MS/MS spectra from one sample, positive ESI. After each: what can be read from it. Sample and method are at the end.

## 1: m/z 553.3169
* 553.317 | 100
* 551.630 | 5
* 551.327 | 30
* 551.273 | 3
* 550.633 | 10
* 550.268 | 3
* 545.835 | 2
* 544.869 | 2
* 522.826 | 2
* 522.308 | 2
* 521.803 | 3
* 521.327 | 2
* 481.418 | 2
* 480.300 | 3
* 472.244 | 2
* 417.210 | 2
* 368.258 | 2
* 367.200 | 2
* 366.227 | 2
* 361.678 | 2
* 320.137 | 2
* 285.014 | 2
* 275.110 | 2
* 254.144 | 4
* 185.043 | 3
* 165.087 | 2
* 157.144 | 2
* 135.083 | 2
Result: Best ion formula, uncertain: C28H50KO8+. Another ion of the same compound would help confirm this. RT 13.7 min.

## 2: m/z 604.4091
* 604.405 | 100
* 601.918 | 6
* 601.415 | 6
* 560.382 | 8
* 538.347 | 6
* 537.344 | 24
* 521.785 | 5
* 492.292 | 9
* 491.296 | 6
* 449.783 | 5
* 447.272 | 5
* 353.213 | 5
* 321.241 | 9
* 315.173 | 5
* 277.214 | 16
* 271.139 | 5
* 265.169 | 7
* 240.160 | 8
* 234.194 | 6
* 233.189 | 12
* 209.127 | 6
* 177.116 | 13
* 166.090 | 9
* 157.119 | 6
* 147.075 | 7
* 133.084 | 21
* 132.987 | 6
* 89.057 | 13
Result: Best ion formula, uncertain: C28H62NO10S+. This spectrum alone may not be enough to confirm it. RT 13.8 min.
Peaks:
- 166.090 C6H16NO2S+
- 240.160 C13H22NO3+
- 271.139 C10H23O8+
- 277.214 C18H29O2+
- 321.241 C20H33O3+
- 353.213 C16H33O8+
- 537.344 C27H53O8S+
- 604.405 precursor

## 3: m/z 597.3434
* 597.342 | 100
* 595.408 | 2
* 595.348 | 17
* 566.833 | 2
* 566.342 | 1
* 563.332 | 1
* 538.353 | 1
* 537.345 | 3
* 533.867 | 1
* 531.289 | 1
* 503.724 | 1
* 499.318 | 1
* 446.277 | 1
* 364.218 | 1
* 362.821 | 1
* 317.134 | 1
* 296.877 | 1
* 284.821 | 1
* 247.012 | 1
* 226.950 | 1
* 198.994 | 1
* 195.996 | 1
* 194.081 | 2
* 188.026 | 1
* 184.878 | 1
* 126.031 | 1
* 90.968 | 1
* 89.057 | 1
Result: Ion formula C30H54KO9+; adduct and structure open. Another ion of the same compound would help confirm this. RT 13.8 min.

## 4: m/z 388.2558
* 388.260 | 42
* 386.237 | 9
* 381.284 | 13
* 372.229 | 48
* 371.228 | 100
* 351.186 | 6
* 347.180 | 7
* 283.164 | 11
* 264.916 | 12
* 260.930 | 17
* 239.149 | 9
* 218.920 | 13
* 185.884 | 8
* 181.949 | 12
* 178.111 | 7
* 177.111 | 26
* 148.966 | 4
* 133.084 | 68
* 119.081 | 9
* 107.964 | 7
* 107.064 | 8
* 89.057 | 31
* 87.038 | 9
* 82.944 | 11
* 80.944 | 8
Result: Likely Octaethylene glycol, OCCOCCOCCOCCOCCOCCOCCOCCO (C16H34O9, [M+NH4]+). Class: Organooxygen compounds. A better scan would help confirm this. RT 13.8 min.
Ranked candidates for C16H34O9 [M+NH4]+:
- 0.85 Octaethylene glycol, OCCOCCOCCOCCOCCOCCOCCOCCO
- 0.15 something else
Peaks:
- 239.149 C10H23O6+
- 371.228 C16H35O9+

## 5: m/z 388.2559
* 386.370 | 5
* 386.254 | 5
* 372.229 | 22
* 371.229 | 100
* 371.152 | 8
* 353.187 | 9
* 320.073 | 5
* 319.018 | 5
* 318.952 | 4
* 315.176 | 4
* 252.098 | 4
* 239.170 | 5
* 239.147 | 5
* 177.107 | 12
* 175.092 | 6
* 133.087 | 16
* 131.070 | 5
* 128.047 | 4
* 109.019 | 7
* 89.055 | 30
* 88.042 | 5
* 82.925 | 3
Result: Likely CCOC(=O)N1CCCC(N2CCC(C(=O)NC3(C)CCC3)CC2)CC1 (C20H35N3O3, [M+Na]+). RT 13.8 min.
Ranked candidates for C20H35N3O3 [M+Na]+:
- 0.83 CCOC(=O)N1CCCC(N2CCC(C(=O)NC3(C)CCC3)CC2)CC1
- 0.17 something else
Peaks:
- 131.070 C6H11O3+
- 239.170 C11H24N2NaO2+
- 371.229 C20H32N2NaO3+

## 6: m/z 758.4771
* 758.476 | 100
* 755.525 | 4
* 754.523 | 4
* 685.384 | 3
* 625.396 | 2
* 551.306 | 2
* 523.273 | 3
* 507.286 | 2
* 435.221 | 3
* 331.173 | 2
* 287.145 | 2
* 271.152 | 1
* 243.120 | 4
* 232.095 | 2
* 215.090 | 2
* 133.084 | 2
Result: Ion formula C32H72NO18+; adduct and structure open. Another ion of the same compound would help confirm this. RT 13.8 min.

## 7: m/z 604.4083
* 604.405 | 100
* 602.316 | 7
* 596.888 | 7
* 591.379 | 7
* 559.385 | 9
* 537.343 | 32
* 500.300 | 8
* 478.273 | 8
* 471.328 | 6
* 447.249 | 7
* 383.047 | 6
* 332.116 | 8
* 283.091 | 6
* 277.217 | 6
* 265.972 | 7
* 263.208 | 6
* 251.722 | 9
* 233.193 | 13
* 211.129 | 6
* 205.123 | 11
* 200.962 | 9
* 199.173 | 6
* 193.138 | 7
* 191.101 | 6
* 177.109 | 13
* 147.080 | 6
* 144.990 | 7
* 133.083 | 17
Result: Best ion formula, uncertain: C28H62NO10S+. This spectrum alone may not be enough to confirm it. RT 13.8 min.

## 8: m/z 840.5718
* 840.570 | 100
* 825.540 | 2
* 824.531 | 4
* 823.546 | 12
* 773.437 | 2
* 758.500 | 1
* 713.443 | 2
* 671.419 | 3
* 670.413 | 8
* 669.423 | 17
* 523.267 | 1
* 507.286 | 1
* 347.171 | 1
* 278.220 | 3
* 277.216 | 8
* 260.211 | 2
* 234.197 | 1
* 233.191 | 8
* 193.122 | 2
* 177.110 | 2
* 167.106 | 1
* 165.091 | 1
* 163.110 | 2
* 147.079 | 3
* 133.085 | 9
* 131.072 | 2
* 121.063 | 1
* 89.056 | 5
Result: Ion formula C42H82NO15+; adduct and structure open. A better scan would help confirm this. RT 13.9 min.
Peaks:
- 147.079 C10H11O+
- 163.110 C11H15O+
- 165.091 C10H13O2+
- 167.106 C10H15O2+
- 193.122 C12H17O2+
- 277.216 C18H29O2+
- 347.171 C16H27O8+
- 758.500 C40H72NO12+
- 823.546 C42H79O15+
- 824.531 C41H78NO15+
- 840.570 precursor

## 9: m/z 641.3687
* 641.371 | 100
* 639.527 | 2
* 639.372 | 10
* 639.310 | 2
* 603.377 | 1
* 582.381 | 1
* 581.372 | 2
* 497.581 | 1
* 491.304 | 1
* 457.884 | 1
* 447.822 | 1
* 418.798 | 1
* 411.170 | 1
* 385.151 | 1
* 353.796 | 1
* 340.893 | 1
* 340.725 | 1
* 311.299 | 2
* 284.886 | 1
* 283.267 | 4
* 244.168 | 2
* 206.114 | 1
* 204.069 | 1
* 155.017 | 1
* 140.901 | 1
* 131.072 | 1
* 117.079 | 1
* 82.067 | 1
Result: Ion formula C32H58KO10+; adduct and structure open. Another ion of the same compound would help confirm this. RT 13.9 min.

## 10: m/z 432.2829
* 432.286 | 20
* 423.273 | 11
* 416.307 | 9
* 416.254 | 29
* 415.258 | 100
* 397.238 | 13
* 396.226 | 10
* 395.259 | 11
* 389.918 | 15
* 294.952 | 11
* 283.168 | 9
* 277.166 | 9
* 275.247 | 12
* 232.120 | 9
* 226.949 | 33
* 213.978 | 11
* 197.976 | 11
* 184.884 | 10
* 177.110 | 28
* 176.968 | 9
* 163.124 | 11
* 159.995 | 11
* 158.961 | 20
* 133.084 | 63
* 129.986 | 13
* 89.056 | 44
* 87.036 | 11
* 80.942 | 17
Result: Best ion formula, uncertain: C18H42NO10+. A better scan would help confirm this. Much of the strong signal is not assigned to this ion. RT 13.9 min.

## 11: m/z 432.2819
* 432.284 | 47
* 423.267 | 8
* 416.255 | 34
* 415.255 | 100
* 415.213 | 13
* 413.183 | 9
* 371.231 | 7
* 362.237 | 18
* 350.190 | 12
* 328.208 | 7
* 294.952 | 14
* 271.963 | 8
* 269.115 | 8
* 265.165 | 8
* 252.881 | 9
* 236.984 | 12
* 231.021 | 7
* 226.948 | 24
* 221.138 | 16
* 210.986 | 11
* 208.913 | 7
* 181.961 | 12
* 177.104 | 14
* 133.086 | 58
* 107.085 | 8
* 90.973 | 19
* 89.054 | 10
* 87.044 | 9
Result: Tentatively Nonaethylene glycol, OCCOCCOCCOCCOCCOCCOCCOCCOCCO (C18H38O10, [M+NH4]+). A better scan would help confirm this. RT 13.9 min.
Ranked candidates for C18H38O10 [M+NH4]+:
- 0.69 Nonaethylene glycol, OCCOCCOCCOCCOCCOCCOCCOCCOCCO
- 0.31 something else
Peaks:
- 87.044 C4H7O2+
- 107.085 C8H11+
- 221.138 C10H21O5+
- 328.208 C17H30NO5+
- 415.255 C18H39O10+
- 432.284 precursor

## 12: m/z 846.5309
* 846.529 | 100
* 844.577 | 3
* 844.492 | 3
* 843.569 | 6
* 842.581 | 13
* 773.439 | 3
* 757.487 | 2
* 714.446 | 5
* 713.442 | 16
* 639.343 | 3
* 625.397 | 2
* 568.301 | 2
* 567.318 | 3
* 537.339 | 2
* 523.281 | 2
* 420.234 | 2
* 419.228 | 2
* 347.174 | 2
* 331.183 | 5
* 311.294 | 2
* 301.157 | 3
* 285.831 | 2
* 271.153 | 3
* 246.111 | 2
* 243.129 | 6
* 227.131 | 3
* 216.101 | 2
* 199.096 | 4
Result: Ion formula C36H80NO20+; adduct and structure open. Another ion of the same compound would help confirm this. RT 13.8 min.

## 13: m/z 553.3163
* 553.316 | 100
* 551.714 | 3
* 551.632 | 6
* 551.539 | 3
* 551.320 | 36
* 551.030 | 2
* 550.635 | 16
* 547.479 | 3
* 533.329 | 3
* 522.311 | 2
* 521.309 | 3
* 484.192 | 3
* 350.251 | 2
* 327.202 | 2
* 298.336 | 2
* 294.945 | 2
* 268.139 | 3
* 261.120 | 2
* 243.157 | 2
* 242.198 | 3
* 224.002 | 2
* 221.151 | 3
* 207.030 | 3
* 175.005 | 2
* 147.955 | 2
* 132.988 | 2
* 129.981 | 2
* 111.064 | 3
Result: Best ion formula, uncertain: C28H50KO8+. Another ion of the same compound would help confirm this. RT 13.8 min.

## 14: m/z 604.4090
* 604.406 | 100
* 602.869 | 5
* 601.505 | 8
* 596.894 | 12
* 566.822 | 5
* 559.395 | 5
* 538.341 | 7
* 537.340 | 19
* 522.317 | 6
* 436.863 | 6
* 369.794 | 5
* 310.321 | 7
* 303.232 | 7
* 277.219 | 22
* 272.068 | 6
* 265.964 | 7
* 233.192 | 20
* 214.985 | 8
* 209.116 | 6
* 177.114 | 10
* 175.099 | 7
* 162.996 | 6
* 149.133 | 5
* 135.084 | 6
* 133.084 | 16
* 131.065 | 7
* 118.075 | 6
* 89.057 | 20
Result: Best ion formula, uncertain: C28H62NO10S+. This spectrum alone may not be enough to confirm it. RT 13.8 min.
Peaks:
- 135.084 C6H15OS+
- 149.133 C11H17+
- 209.116 C12H17O3+
- 214.985 C4H7O8S+
- 277.219 C15H33O2S+
- 537.340 C27H53O8S+
- 604.406 precursor

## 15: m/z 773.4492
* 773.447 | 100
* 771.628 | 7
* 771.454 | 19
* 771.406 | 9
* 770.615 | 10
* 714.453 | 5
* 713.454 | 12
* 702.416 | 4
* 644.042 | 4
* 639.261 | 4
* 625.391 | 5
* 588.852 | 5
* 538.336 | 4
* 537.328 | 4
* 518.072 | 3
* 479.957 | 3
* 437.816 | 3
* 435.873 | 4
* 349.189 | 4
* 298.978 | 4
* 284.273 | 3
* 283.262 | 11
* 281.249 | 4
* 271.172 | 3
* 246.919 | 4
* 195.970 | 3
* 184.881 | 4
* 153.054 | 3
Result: Best ion formula, uncertain: C41H66NaO12+. A better scan would help confirm this. RT 13.9 min.

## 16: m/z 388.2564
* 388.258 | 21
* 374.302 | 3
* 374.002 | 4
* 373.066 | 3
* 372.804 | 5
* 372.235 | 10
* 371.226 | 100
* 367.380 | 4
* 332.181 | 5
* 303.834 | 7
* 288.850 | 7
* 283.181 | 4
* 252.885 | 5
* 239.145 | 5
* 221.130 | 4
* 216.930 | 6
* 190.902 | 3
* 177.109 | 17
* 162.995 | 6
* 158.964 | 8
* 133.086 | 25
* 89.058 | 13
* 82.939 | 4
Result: Likely Octaethylene glycol, OCCOCCOCCOCCOCCOCCOCCOCCO (C16H34O9, [M+NH4]+). Class: Organooxygen compounds. A better scan would help confirm this. RT 13.8 min.
Ranked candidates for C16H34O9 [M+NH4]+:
- 0.84 Octaethylene glycol, OCCOCCOCCOCCOCCOCCOCCOCCO
- 0.16 something else
Peaks:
- 371.226 C16H35O9+

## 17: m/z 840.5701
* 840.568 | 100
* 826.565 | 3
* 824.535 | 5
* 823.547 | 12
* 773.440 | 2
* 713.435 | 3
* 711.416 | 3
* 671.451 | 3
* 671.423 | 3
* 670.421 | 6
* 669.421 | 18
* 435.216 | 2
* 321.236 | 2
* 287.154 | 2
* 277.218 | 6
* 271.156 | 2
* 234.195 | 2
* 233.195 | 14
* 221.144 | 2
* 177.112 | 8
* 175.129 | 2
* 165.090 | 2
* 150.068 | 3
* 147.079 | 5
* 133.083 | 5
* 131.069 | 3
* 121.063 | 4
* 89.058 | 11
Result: Best ion formula, uncertain: C42H82NO15+. A better scan would help confirm this. RT 13.8 min.
Ranked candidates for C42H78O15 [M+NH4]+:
- 0.09 Triton X-100.14, CC(C)(C)CC(C)(C)c1ccc(OCCOCCOCCOCCOCCOCCOCCOCCOCCOCCOCCOCCOCCOCCO)cc1
- 0.07 CCCCCCCCc1ccc(OCCOCCOCCOCCOCCOCCOCCOCCOCCOCCOCCOCCOCCOCCO)cc1
- 0.84 something else
Peaks:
- 89.058 C4H9O2+
- 131.069 C6H11O3+
- 147.079 C10H11O+
- 165.090 C10H13O2+
- 277.218 C18H29O2+
- 435.216 C27H31O5+
- 671.451 C33H67O13+
- 711.416 C34H63O15+
- 713.435 C34H65O15+
- 824.535 C41H78NO15+
- 840.568 precursor

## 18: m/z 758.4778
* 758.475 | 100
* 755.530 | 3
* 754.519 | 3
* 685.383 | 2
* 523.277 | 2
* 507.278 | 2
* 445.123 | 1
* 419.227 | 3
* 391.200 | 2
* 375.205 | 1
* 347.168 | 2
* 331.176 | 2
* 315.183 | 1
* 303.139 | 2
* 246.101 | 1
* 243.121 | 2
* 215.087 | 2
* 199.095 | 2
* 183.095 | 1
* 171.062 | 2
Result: Best ion formula, uncertain: C32H72NO18+. Another ion of the same compound would help confirm this. RT 13.8 min.

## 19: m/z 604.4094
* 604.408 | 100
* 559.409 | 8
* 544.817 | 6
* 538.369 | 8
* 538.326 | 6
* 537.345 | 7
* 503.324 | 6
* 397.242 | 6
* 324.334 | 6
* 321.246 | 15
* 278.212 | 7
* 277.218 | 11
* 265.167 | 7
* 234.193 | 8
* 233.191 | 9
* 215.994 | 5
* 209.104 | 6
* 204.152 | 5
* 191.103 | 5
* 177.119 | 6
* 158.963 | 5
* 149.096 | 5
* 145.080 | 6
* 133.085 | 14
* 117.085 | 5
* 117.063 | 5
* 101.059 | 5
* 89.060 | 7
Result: Best ion formula, uncertain: C28H62NO10S+. This spectrum alone may not be enough to confirm it. RT 13.9 min.
Peaks:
- 89.060 C4H9O2+
- 101.059 C5H9O2+
- 149.096 C10H13O+
- 321.246 C17H37O3S+
- 397.242 C18H37O9+
- 537.345 C27H53O8S+
- 604.408 precursor

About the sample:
Acquired on: maXis 4G
Sample metadata: run type: blank
Title: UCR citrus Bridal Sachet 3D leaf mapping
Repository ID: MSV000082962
